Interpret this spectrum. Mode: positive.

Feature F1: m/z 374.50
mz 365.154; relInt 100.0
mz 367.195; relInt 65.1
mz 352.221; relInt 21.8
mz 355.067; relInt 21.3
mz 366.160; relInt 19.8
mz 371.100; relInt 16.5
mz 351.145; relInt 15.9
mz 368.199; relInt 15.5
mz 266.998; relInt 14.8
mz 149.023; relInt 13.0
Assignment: Reads as siloxane background ion. A better scan would help confirm this. RT 415 s.

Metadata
Organism: Homo sapiens
Acquired on: TripleTOF 5600+
Method: SWATH positive mode
Material: serum
Clinical group: NASH with hepatocellular carcinoma
Title: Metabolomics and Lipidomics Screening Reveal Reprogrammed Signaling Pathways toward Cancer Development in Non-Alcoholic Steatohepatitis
